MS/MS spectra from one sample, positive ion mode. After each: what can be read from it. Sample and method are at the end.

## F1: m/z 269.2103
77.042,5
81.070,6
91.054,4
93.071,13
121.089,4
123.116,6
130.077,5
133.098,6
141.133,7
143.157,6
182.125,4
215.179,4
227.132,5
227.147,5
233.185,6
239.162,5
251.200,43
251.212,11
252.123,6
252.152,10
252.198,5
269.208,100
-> Neutral losses: H2O to 251.200, 3 H2O to 215.179. Candidate ion formulas, none certain: C16H29O3+ (score 0.91, explains 40%). Under C16H29O3+: peaks explained: 251.200 C16H27O2+, 239.162 C14H23O3+, 215.179 C16H23+, 123.116 C9H15+, 93.071 C7H9+, 91.054 C7H7+, 81.070 C6H9+. Elutes at 1074 s.

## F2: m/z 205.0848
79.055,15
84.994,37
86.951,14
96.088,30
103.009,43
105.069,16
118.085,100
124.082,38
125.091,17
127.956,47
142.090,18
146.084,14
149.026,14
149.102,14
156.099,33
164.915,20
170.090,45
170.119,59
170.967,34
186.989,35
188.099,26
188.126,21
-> Best ion formula, uncertain: C12H13O3+. This spectrum alone may not be enough to confirm it. Much of the strong signal is not assigned to this ion. Elutes at 1074 s.

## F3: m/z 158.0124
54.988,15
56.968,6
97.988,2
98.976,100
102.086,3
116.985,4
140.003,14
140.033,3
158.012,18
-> Likely inorganic or metal-containing ion. Confidence 0.80. Elutes at 1079 s.

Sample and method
Organism: Homo sapiens
Study design: Glioblastoma stem-like cells (GSC 8-11) were transduced with lentiviral shRNA against ACADM (two hairpins) or a scrambled control to see how lipid levels change when ACADM is knocked down. Each sample was split into four replicates for lipidomics.
Sample: genotype: scrambled shRNA control; strain: GSC 8-11; material: cultured cells
Dataset: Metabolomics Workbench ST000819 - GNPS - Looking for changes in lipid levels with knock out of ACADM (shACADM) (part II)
